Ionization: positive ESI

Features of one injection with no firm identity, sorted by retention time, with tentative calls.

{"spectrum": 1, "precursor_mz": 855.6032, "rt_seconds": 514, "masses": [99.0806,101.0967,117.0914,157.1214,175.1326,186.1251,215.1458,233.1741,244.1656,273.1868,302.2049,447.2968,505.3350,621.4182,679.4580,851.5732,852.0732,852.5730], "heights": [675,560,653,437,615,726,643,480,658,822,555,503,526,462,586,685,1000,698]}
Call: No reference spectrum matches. No confident formula. By mass alone: 117.0914 C6H13O2+, 101.0967 C6H13O+, 99.0806 C6H11O+.

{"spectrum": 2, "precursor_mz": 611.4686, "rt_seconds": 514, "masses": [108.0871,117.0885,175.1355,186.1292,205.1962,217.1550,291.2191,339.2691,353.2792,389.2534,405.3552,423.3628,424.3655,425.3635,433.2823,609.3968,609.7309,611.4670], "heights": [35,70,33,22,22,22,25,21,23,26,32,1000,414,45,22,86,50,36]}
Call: Ion formula probably C39H63O5+. A better scan would help confirm this. (p = 0.82).
Peaks: 423.3628 C30H47O+; 425.3635 C26H49O4+; 611.4670 C39H63O5+ precursor

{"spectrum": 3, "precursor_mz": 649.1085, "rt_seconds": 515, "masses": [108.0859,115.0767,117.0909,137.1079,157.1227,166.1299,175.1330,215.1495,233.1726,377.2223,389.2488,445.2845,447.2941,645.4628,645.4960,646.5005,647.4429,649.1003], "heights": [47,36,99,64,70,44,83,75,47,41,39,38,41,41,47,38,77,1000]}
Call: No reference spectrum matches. No confident formula. By mass alone: 157.1227 C9H17O2+, 137.1079 C8H13N2+, 117.0909 C6H13O2+.

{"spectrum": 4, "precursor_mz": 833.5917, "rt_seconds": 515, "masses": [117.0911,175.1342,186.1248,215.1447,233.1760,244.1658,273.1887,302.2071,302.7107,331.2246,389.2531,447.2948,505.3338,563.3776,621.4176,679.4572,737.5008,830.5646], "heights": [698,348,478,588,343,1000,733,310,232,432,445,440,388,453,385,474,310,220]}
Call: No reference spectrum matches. No confident formula. By mass alone: 117.0911 C6H13O2+.

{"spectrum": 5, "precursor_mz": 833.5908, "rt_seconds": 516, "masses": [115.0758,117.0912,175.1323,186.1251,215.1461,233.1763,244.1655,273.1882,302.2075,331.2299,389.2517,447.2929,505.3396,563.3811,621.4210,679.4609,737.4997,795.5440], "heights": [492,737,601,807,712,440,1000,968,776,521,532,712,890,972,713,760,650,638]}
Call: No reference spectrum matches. No confident formula. By mass alone: 117.0912 C6H13O2+, 115.0758 C6H11O2+.

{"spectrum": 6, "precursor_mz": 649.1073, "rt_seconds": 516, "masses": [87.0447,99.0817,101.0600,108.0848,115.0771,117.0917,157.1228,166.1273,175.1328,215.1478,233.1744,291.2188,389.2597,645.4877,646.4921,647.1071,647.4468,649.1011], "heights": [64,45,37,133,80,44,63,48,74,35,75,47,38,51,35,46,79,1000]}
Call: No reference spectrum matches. No confident formula. By mass alone: 157.1228 C9H17O2+, 117.0917 C6H13O2+, 101.0600 C5H9O2+, 87.0447 C4H7O2+.

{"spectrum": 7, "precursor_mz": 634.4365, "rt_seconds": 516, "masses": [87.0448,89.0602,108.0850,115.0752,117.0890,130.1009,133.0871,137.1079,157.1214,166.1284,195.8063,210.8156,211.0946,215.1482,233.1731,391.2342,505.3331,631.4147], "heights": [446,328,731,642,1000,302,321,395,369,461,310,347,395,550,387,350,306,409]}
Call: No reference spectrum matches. No confident formula. By mass alone: 137.1079 C8H13N2+, 115.0752 C6H11O2+, 89.0602 C4H9O2+. Possible markers: 89.0602 (polyethylene glycol unit).

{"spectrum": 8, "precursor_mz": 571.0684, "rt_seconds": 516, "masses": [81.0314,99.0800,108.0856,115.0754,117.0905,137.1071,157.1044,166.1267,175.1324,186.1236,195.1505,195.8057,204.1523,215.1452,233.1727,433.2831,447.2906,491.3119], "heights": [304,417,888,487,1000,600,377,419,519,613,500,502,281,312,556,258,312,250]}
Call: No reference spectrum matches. No confident formula. By mass alone: 137.1071 C8H13N2+, 115.0754 C6H11O2+.

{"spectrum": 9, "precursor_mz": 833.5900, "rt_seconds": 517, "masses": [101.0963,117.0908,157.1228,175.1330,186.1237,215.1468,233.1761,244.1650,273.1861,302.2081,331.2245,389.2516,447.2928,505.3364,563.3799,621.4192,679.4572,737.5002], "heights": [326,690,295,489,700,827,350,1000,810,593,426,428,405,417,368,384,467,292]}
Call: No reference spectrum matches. No confident formula. By mass alone: 157.1228 C9H17O2+, 117.0908 C6H13O2+, 101.0963 C6H13O+.

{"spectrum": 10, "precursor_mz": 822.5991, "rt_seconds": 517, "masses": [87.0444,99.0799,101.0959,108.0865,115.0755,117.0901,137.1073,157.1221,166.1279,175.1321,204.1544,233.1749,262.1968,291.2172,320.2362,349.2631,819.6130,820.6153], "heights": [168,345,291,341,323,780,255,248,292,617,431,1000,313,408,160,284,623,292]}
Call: Ion formula probably C47H85NO8P+.
Peaks: 87.0444 C4H7O2+; 99.0799 C6H11O+; 101.0959 C6H13O+; 115.0755 C6H11O2+; 117.0901 C6H13O2+; 157.1221 C9H17O2+; 175.1321 C9H19O3+; 233.1749 C12H25O4+; 291.2172 C15H31O5+

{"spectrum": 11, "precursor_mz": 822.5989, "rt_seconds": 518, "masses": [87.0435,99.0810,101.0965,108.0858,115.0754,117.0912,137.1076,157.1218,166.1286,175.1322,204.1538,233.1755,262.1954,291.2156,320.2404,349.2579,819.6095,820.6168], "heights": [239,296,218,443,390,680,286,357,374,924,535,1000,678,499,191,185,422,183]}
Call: Ion formula probably C47H85NO8P+. A better scan would help confirm this. (p = 0.73).
Peaks: 87.0435 C4H7O2+; 99.0810 C6H11O+; 101.0965 C6H13O+; 115.0754 C6H11O2+; 117.0912 C6H13O2+; 157.1218 C9H17O2+; 175.1322 C9H19O3+; 233.1755 C12H25O4+; 291.2156 C15H31O5+

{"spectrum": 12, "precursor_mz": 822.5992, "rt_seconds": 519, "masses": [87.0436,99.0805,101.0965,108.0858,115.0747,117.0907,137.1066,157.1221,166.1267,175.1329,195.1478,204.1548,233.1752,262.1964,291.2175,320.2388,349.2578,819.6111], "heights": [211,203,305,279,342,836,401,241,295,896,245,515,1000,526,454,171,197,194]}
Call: Ion formula probably C47H85NO8P+.
Peaks: 87.0436 C4H7O2+; 99.0805 C6H11O+; 101.0965 C6H13O+; 115.0747 C6H11O2+; 117.0907 C6H13O2+; 157.1221 C9H17O2+; 175.1329 C9H19O3+; 233.1752 C12H25O4+; 291.2175 C15H31O5+

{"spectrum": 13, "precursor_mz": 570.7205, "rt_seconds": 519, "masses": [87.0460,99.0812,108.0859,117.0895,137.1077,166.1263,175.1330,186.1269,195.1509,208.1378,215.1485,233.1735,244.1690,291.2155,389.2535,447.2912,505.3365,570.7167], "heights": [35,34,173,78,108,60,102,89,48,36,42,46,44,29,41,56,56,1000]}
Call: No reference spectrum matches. No confident formula. By mass alone: 137.1077 C8H13N2+.

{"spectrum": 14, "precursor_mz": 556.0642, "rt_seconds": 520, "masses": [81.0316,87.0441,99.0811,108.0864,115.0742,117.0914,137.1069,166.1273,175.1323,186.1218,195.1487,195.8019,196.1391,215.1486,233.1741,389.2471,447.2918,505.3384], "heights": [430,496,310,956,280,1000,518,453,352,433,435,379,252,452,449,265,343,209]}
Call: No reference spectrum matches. No confident formula. By mass alone: 137.1069 C8H13N2+, 117.0914 C6H13O2+, 99.0811 C6H11O+, 87.0441 C4H7O2+.

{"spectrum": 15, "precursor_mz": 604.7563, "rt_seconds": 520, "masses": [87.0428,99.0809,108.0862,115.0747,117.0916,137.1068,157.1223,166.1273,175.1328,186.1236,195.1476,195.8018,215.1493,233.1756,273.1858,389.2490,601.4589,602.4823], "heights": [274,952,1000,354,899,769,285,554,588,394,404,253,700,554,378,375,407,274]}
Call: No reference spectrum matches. No confident formula. By mass alone: 157.1223 C9H17O2+, 137.1068 C8H13N2+, 117.0916 C6H13O2+, 99.0809 C6H11O+.

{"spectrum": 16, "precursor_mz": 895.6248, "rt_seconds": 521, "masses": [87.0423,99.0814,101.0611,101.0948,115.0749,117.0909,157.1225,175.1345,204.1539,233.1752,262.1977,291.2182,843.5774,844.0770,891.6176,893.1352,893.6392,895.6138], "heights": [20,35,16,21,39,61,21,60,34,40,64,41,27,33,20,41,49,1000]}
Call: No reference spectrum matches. No confident formula. By mass alone: 157.1225 C9H17O2+, 117.0909 C6H13O2+.

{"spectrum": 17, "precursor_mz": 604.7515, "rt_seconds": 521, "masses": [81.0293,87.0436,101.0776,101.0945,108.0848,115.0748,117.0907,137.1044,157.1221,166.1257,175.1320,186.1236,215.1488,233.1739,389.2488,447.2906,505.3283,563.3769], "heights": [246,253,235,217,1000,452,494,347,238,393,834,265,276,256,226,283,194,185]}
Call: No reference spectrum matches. No confident formula. By mass alone: 157.1221 C9H17O2+, 87.0436 C4H7O2+.

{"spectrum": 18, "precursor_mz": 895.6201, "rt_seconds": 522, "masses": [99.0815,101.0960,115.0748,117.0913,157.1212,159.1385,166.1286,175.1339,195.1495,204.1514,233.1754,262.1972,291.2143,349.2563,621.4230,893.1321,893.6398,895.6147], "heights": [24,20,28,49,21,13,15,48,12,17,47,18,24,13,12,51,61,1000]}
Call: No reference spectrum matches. No confident formula. By mass alone: 159.1385 C9H19O2+, 117.0913 C6H13O2+, 101.0960 C6H13O+.

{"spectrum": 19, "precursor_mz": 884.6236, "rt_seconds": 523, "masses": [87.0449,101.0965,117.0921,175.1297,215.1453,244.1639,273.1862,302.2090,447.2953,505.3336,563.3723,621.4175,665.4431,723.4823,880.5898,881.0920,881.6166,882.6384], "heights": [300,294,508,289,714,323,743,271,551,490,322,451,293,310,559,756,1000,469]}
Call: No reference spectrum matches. No confident formula. By mass alone: 101.0965 C6H13O+.

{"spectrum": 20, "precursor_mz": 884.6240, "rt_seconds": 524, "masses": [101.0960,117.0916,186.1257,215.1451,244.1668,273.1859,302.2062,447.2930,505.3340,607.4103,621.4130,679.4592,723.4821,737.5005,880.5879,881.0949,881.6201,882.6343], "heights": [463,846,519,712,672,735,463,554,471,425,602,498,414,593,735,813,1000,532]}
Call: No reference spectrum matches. No confident formula. By mass alone: 117.0916 C6H13O2+, 101.0960 C6H13O+.

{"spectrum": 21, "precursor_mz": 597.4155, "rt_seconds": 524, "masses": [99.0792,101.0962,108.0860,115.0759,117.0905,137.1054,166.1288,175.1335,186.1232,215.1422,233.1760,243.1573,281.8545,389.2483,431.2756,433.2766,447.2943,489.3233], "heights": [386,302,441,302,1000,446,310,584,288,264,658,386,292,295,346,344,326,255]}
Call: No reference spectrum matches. No confident formula. By mass alone: 115.0759 C6H11O2+, 101.0962 C6H13O+.

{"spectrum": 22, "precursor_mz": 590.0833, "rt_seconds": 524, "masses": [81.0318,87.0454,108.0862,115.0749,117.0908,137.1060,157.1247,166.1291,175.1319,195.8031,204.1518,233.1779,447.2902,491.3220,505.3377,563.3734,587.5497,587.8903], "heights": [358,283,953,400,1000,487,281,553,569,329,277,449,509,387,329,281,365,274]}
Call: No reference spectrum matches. No confident formula. By mass alone: 117.0908 C6H13O2+.

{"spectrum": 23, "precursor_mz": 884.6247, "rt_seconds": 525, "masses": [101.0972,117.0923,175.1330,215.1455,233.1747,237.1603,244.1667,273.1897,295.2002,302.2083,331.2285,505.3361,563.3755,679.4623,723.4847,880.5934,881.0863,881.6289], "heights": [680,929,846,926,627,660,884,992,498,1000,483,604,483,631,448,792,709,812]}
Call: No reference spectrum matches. No confident formula.

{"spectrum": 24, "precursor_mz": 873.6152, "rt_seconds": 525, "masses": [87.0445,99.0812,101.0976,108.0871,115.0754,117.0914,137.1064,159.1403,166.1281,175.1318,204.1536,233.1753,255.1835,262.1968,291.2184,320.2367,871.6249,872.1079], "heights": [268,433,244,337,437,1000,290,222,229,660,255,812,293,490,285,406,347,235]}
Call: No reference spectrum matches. No confident formula. By mass alone: 117.0914 C6H13O2+, 115.0754 C6H11O2+, 87.0445 C4H7O2+.

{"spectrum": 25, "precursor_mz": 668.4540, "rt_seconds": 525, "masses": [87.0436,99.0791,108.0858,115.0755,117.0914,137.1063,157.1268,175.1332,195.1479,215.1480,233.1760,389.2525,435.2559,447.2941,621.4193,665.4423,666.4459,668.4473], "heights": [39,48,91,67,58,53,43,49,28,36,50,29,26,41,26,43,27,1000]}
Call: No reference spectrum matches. No confident formula. By mass alone: 117.0914 C6H13O2+, 115.0755 C6H11O2+, 87.0436 C4H7O2+.
